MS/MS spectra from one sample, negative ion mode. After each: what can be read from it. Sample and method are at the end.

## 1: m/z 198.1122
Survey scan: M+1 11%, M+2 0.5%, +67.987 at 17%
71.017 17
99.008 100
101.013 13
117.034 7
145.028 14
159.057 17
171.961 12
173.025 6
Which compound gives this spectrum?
Best ion formula, uncertain: C10H16NO3-. (p = 0.69). Retention 359 s. CE 15.

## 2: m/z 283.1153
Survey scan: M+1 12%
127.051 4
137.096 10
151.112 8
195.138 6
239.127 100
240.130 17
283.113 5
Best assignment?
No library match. No confident formula. Mass differences fit CO2 to 239.127. Retention 357 s. CE 15.

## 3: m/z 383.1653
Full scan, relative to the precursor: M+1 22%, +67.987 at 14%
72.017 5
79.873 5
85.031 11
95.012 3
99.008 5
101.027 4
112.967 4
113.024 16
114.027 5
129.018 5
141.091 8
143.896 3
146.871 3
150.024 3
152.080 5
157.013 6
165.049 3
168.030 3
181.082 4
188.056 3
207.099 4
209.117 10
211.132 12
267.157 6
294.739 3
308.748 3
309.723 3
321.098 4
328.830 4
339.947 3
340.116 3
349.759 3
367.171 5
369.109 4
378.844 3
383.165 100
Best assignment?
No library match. No confident formula. Retention 348 s. CE 15.

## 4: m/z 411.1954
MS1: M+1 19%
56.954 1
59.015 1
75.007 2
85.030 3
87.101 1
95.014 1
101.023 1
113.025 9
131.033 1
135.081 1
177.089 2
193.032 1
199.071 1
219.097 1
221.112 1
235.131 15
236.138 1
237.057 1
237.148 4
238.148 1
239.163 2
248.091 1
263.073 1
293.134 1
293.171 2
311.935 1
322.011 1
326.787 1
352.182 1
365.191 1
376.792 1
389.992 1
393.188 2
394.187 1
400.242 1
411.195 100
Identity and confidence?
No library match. Tentative formulas, best first: C20H31N2O5S- 0.60. If C20H31N2O5S-: fragments: 235.131 C9H19N2O5-, 113.025 C5H5O3-. Mass differences fit H2O to 393.188. Retention 369 s. CE 15.

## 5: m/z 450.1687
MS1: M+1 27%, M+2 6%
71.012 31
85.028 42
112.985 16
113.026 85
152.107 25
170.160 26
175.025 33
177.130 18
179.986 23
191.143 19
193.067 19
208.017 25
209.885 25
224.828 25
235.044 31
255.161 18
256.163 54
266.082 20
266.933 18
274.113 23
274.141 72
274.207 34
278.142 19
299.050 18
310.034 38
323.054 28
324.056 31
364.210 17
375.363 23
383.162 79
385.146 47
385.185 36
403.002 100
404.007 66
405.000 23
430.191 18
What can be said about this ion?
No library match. No confident formula. Retention 354 s. CE 15.

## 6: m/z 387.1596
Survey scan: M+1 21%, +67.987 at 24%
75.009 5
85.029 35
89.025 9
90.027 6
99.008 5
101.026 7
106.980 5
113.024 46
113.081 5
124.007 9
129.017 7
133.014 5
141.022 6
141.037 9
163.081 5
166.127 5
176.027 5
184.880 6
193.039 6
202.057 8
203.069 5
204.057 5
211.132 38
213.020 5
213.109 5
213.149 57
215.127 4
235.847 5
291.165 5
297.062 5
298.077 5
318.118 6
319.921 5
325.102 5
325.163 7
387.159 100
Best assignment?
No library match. No confident formula. Retention 355 s. CE 15.

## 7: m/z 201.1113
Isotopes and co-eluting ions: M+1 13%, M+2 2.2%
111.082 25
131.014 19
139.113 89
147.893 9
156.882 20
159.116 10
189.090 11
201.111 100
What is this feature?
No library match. Tentative formulas, best first: C10H17O4- 0.26. Retention 367 s. CE 15.

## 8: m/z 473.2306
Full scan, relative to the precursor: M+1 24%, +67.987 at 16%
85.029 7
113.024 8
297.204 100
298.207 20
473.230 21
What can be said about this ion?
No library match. Tentative formulas, best first: C25H33N2O7- 0.14. Retention 352 s. CE 15.

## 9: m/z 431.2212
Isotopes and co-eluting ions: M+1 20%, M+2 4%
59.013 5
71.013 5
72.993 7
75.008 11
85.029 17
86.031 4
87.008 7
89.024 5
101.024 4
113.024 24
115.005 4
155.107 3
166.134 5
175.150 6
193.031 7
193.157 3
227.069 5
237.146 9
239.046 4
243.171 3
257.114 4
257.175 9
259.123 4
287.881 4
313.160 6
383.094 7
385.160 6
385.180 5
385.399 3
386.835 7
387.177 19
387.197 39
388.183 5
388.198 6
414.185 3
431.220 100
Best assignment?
Tentatively the lipid LPA 18:3 (C21H37O7P, [M-H]-). The call may need more than this one scan. (p = 0.58). Retention 370 s. CE 15.

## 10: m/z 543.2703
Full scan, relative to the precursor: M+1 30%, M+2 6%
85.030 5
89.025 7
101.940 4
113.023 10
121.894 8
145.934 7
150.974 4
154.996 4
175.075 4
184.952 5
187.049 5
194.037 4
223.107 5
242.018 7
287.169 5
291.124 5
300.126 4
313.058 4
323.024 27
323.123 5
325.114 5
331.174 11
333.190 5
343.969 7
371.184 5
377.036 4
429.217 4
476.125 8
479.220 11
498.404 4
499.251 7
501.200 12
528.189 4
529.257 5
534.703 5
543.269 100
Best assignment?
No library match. No confident formula. Retention 371 s. CE 15.

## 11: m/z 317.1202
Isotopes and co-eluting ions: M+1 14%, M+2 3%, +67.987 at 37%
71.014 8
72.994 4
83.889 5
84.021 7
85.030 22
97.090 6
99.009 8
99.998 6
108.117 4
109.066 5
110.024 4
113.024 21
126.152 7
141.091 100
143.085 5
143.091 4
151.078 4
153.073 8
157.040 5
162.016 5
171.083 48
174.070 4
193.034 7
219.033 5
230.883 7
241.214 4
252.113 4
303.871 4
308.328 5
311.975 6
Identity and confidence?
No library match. Tentative formulas, best first: C18H21O3S- 0.41. Retention 365 s. CE 15.

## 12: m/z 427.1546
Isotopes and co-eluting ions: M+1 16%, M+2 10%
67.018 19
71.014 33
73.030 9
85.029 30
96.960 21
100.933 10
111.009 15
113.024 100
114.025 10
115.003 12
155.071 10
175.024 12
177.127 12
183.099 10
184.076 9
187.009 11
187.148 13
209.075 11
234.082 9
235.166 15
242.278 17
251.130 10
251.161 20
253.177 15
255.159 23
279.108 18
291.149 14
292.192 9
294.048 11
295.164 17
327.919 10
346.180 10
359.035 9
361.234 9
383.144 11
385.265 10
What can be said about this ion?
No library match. Tentative formulas, best first: C19H27N2O7S- 0.20. Retention 355 s. CE 15.

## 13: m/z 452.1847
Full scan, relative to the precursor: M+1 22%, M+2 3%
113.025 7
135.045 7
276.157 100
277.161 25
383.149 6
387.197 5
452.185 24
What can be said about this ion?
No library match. Tentative formulas, best first: C21H30N3O6S- 0.18. Retention 369 s. CE 15.

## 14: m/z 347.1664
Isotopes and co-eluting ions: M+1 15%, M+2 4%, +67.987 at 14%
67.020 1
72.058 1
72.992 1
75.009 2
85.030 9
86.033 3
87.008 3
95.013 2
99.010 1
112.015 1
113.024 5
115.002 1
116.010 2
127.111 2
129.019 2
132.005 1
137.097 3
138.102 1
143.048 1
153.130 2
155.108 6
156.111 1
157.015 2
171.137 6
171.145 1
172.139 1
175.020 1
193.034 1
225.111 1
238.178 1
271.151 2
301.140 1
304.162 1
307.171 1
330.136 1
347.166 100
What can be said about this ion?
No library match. No confident formula. Mass differences fit HNCO to 304.162. Retention 349 s. CE 15.

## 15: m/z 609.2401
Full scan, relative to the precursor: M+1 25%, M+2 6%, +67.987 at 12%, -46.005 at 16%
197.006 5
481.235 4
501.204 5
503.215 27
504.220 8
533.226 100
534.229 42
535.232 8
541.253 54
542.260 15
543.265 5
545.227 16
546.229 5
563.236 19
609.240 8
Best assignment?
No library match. No confident formula. Mass differences fit CH2O2 to 563.236, CH2O2 + H2O to 545.227. Retention 363 s. CE 15.

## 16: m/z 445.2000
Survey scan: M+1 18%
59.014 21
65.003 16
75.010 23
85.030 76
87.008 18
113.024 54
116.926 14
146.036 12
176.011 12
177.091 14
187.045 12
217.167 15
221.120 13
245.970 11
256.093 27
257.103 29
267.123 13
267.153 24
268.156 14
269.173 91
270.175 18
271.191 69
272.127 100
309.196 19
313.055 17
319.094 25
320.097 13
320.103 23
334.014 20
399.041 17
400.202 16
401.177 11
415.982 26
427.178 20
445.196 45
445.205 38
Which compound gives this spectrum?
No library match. No confident formula. Retention 366 s. CE 15.

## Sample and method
Mass spectrometer: Waters SYNAPT G2-S
